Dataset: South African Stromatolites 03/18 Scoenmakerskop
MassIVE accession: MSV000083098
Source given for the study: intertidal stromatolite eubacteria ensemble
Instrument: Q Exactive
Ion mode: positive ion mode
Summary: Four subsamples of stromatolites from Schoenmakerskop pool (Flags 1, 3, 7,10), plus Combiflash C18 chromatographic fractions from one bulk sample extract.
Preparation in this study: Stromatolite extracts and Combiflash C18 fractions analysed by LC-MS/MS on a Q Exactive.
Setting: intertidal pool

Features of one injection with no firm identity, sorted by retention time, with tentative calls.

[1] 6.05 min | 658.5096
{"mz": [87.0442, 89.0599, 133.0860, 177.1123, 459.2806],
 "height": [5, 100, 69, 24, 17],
 "ion": ["C4H7O2+", "C4H9O2+", "C6H13O3+", "C8H17O4+", "C20H43O11+"]}
ID: C33H72NO11+; most likely C33H68O11 as [M+NH4]+. No structure assigned. Class: Organooxygen compounds.
Chance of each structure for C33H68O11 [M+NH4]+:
C13-Alcohol-10-ethoxylate, CCCCCCCCCCCCCOCCOCCOCCOCCOCCOCCOCCOCCOCCOCCO: 0.23
CCCCCCCCCCCC(C)OCCOCCOCCOCCOCCOCCOCCOCCOCCOCCO: 0.20
CC(C)CCCCCCCCCCOCCOCCOCCOCCOCCOCCOCCOCCOCCOCCO: 0.05
none of these: 0.52

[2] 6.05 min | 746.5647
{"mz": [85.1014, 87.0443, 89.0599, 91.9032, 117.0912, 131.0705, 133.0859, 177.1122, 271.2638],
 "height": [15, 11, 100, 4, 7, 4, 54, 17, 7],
 "ion": ["C6H13+", "C4H7O2+", "C4H9O2+", "", "C6H13O2+", "C6H11O3+", "C6H13O3+", "C8H17O4+", "C17H35O2+"]}
ID: [M+NH4]+ of C37H76O13; a weak lead is CCCCCCCCCCCCCOCCOCCOCCOCCOCCOCCOCCOCCOCCOCCOCCOCCO or something close to it.
Chance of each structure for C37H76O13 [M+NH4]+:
CCCCCCCCCCCCCOCCOCCOCCOCCOCCOCCOCCOCCOCCOCCOCCOCCO: 0.37
CC(C)CCCCCCCCCCOCCOCCOCCOCCOCCOCCOCCOCCOCCOCCOCCOCCO: 0.04
none of these: 0.59

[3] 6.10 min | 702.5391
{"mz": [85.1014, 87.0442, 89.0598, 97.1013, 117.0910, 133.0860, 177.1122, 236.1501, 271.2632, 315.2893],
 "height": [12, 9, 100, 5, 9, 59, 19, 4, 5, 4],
 "ion": ["C6H13+", "C4H7O2+", "C4H9O2+", "C7H13+", "C6H13O2+", "C6H13O3+", "C8H17O4+", "C10H22NO5+", "C17H35O2+", "C19H39O3+"]}
ID: C35H76NO12+; most likely C35H72O12 as [M+NH4]+. No structure assigned. Class: Organooxygen compounds.
Chance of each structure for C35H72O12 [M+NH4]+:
CCCCCCCCCCCCCOCCOCCOCCOCCOCCOCCOCCOCCOCCOCCOCCO: 0.47
CC(C)CCCCCCCCCCOCCOCCOCCOCCOCCOCCOCCOCCOCCOCCOCCO: 0.04
none of these: 0.49

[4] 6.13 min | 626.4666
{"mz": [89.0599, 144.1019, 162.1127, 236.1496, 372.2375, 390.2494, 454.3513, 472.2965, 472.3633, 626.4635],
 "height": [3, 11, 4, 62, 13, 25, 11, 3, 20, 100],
 "ion": ["", "C7H14NO2+", "C7H16NO3+", "C10H22NO5+", "C19H34NO6+", "C19H36NO7+", "", "", "C26H50NO6+", "C35H64NO8+ (precursor)"]}
ID: Tentative composition C35H64NO8+. This ion alone may not settle the call.

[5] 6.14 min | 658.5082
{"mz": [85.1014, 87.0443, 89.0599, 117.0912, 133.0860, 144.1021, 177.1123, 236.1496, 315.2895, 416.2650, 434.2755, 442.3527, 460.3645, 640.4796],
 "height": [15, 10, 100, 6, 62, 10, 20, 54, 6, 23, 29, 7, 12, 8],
 "ion": ["C6H13+", "C4H7O2+", "C4H9O2+", "C6H13O2+", "C6H13O3+", "", "C8H17O4+", "C10H22NO5+", "C19H39O3+", "", "", "", "", ""]}
ID: Tentative composition C33H72NO11+. Class: Organooxygen compounds. This scan alone may not settle the call.

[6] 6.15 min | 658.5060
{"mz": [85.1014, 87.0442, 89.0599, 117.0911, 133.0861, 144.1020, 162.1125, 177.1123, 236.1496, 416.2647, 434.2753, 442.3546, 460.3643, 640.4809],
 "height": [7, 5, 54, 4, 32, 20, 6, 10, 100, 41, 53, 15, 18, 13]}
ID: Fragments with one fitting formula: 162.1125 C7H16NO3+, 144.1020 C7H14NO2+, 133.0861 C6H13O3+, 89.0599 C4H9O2+, 85.1014 C6H13+. Formula: undetermined. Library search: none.

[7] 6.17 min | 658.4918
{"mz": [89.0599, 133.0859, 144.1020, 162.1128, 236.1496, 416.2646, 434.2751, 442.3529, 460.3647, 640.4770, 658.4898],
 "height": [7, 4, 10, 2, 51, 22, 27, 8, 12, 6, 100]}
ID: Fragments with one fitting formula: 144.1020 C7H14NO2+, 133.0859 C6H13O3+, 89.0599 C4H9O2+. Ranked ion formulas (unconfirmed): C36H68NO9+ (91% of fragment height). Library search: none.

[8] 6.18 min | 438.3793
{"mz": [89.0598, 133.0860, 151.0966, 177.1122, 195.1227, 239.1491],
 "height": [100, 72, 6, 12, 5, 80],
 "ion": ["", "", "C6H15O4+", "", "C8H19O5+", "C10H23O6+"]}
ID: C23H52NO6+; most likely C23H48O6 as [M+NH4]+. No structure assigned. Class: Organooxygen compounds.
Chance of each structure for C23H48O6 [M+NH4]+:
2-[2-[2-[2-(2-tridecoxyethoxy)ethoxy]ethoxy]ethoxy]ethanol, CCCCCCCCCCCCCOCCOCCOCCOCCOCCO: 0.20
CCCCCCCCCCCC(C)OCCOCCOCCOCCOCCO (in silico): 0.11
none of these: 0.69

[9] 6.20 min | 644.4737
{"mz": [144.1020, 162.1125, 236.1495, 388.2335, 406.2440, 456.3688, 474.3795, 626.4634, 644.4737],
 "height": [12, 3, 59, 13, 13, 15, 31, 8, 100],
 "ion": ["C7H14NO2+", "C7H16NO3+", "C10H22NO5+", "C19H34NO7+", "C19H36NO8+", "C26H50NO5+", "C26H52NO6+", "C35H64NO8+ loss of H2O", "C35H66NO9+ (precursor)"]}
ID: Tentative composition C35H66NO9+.

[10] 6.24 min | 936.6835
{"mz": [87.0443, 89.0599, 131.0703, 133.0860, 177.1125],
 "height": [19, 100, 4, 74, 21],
 "ion": ["C4H7O2+", "C4H9O2+", "C6H11O3+", "C6H13O3+", "C8H17O4+"]}
ID: [M+NH4]+ of C46H94O17; a weak lead is CCCCCCCCCCCCCCOCCOCCOCCOCCOCCOCCOCCOCCOCCOCCOCCOCCOCCOCCOCCOCCO or something close to it. Class: Organooxygen compounds.
Chance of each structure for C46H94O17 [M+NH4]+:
CCCCCCCCCCCCCCOCCOCCOCCOCCOCCOCCOCCOCCOCCOCCOCCOCCOCCOCCOCCOCCO: 0.41
none of these: 0.59

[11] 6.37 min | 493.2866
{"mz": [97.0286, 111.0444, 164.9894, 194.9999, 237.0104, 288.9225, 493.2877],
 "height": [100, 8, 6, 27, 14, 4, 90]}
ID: Fragments with one fitting formula: 111.0444 C6H7O2+, 97.0286 C5H5O2+. Ranked ion formulas (unconfirmed): C21H41N4O9+ (71% of fragment height). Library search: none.

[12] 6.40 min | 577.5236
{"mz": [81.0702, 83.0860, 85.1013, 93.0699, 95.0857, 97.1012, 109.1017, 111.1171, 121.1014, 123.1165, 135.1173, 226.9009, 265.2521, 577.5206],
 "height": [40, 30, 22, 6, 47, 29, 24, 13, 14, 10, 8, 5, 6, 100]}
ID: Fragments with one fitting formula: 135.1173 C10H15+, 123.1165 C9H15+, 121.1014 C9H13+, 111.1171 C8H15+, 109.1017 C8H13+, 97.1012 C7H13+, 95.0857 C7H11+, 93.0699 C7H9+, 85.1013 C6H13+, 83.0860 C6H11+, 81.0702 C6H9+. Formula: undetermined. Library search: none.

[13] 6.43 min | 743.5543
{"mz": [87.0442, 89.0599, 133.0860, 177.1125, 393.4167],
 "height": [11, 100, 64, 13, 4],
 "ion": ["C4H7O2+", "C4H9O2+", "C6H13O3+", "C8H17O4+", ""]}
ID: [M+H]+ of C38H78O13; a weak lead is CCCCCCCCCCCCCCOCCOCCOCCOCCOCCOCCOCCOCCOCCOCCOCCOCCO or something close to it. Class: Organooxygen compounds.
Chance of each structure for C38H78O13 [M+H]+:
CCCCCCCCCCCCCCOCCOCCOCCOCCOCCOCCOCCOCCOCCOCCOCCOCCO: 0.54
none of these: 0.46

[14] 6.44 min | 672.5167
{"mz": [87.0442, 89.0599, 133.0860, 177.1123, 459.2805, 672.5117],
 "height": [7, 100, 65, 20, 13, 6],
 "ion": ["C4H7O2+", "", "", "", "", "C36H70N3O8+ (precursor)"]}
ID: Tentative composition C36H70N3O8+. This ion alone may not settle the call.

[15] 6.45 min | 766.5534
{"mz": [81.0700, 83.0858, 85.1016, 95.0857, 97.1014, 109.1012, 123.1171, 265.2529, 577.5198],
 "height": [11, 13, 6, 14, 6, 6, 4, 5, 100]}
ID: Fragments with one fitting formula: 109.1012 C8H13+, 97.1014 C7H13+, 95.0857 C7H11+, 85.1016 C6H13+, 83.0858 C6H11+, 81.0700 C6H9+. Formula: undetermined. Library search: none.

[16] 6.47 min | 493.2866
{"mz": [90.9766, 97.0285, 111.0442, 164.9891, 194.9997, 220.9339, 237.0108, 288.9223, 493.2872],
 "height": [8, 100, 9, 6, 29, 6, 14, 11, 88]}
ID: Fragments with one fitting formula: 111.0442 C6H7O2+, 97.0285 C5H5O2+. Formula: undetermined. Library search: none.

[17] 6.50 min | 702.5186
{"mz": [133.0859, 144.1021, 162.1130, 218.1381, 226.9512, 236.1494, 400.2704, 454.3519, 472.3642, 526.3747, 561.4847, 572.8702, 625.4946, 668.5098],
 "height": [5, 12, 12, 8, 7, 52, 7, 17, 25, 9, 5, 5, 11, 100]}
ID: Fragments with one fitting formula: 162.1130 C7H16NO3+, 144.1021 C7H14NO2+, 133.0859 C6H13O3+. Ranked ion formulas (unconfirmed): C38H72NO10+ (77% of fragment height). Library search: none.

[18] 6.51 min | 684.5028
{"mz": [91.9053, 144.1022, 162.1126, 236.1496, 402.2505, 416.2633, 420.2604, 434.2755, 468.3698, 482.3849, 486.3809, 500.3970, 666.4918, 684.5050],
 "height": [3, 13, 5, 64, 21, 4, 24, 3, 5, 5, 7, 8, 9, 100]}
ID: Neutral losses: H2O to 666.4918. Ranked ion formulas (unconfirmed): C38H70NO9+ (73% of fragment height). The first would be C38H69NO9 as [M+H]+. Assuming C38H70NO9+: fragment formulas: 500.3970 C28H54NO6+, 486.3809 C27H52NO6+, 482.3849 C28H52NO5+, 468.3698 C27H50NO5+, 434.2755 C21H40NO8+, 420.2604 C20H38NO8+, 416.2633 C21H38NO7+, 402.2505 C20H36NO7+, 236.1496 C10H22NO5+, 162.1126 C7H16NO3+, 144.1022 C7H14NO2+. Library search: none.

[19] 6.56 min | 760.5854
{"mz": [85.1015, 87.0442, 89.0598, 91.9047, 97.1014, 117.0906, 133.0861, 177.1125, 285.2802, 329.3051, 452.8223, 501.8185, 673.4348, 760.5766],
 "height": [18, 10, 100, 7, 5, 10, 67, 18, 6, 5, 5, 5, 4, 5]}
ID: Fragments with one fitting formula: 133.0861 C6H13O3+, 97.1014 C7H13+, 89.0598 C4H9O2+, 87.0442 C4H7O2+, 85.1015 C6H13+. Formula: undetermined. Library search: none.

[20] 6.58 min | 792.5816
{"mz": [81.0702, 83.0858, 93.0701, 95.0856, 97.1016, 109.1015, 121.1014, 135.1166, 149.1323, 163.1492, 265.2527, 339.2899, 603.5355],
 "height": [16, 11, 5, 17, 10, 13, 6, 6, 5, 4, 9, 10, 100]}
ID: Fragments with one fitting formula: 135.1166 C10H15+, 121.1014 C9H13+, 109.1015 C8H13+, 97.1016 C7H13+, 95.0856 C7H11+, 83.0858 C6H11+, 81.0702 C6H9+. Formula: undetermined. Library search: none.

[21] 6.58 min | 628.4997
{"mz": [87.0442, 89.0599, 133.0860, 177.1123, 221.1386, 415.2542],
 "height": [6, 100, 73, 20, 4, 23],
 "ion": ["C4H7O2+", "C4H9O2+", "C6H13O3+", "C8H17O4+", "C10H21O5+", "C18H39O10+"]}
ID: [M+NH4]+ of C32H66O10; a weak lead is CCCCCCCCCCCCCCOCCOCCOCCOCCOCCOCCOCCOCCOCCO or something close to it. Class: Organooxygen compounds.
Chance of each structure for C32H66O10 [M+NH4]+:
CCCCCCCCCCCCCCOCCOCCOCCOCCOCCOCCOCCOCCOCCO: 0.66
none of these: 0.34

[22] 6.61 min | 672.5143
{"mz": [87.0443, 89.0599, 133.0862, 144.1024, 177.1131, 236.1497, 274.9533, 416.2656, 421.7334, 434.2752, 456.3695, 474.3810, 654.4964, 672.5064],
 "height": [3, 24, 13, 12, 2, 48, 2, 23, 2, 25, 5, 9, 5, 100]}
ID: Fragments with one fitting formula: 144.1024 C7H14NO2+, 133.0862 C6H13O3+, 89.0599 C4H9O2+, 87.0443 C4H7O2+. Formula: undetermined. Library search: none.

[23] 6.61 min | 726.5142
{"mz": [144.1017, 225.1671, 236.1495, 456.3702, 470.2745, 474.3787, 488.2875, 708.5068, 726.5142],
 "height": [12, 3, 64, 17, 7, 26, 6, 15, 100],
 "ion": ["C7H14NO2+", "", "C10H22NO5+", "C26H50NO5+", "C24H40NO8+", "C26H52NO6+", "C24H42NO9+", "C40H70NO9+ loss of H2O", "C40H72NO10+ (precursor)"]}
ID: Tentative composition C40H72NO10+.

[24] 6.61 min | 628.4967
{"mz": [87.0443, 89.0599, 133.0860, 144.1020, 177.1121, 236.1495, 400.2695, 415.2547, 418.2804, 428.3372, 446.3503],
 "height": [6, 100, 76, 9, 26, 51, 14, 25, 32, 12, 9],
 "ion": ["C4H7O2+", "", "", "C7H14NO2+", "", "C10H22NO5+", "", "", "", "C24H46NO5+", ""]}
ID: Tentative composition C39H66NO5+.

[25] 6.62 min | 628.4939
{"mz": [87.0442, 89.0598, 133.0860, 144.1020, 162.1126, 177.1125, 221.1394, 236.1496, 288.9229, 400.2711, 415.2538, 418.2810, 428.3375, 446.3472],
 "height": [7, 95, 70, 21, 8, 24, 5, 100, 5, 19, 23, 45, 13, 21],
 "ion": ["C4H7O2+", "", "", "C7H14NO2+", "C7H16NO3+", "", "", "C10H22NO5+", "", "", "", "", "C24H46NO5+", ""]}
ID: Tentative composition C39H66NO5+.

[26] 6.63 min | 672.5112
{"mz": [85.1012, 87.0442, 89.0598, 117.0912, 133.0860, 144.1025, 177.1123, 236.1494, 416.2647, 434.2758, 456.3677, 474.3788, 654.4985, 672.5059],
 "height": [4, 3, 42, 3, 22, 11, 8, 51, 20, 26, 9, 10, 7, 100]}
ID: Fragments with one fitting formula: 144.1025 C7H14NO2+, 133.0860 C6H13O3+, 117.0912 C6H13O2+, 89.0598 C4H9O2+, 87.0442 C4H7O2+, 85.1012 C6H13+. Formula: undetermined. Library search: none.

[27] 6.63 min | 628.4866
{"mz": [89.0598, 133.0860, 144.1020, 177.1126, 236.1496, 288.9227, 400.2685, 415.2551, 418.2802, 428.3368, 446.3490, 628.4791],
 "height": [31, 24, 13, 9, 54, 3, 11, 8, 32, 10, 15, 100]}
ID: Fragments with one fitting formula: 144.1020 C7H14NO2+, 133.0860 C6H13O3+, 89.0598 C4H9O2+. Formula: undetermined. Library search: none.

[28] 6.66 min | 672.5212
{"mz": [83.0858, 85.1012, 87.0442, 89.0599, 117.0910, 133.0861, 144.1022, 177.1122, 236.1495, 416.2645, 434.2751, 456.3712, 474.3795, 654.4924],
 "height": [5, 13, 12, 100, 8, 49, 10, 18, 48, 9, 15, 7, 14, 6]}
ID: Fragments with one fitting formula: 144.1022 C7H14NO2+, 133.0861 C6H13O3+, 117.0910 C6H13O2+, 89.0599 C4H9O2+, 87.0442 C4H7O2+, 85.1012 C6H13+. Formula: undetermined. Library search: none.

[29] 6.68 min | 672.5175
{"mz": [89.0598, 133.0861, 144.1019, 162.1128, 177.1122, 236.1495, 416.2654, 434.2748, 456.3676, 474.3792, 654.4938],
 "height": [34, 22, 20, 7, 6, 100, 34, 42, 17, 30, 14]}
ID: Fragments with one fitting formula: 162.1128 C7H16NO3+, 144.1019 C7H14NO2+, 133.0861 C6H13O3+, 89.0598 C4H9O2+. Formula: undetermined. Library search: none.
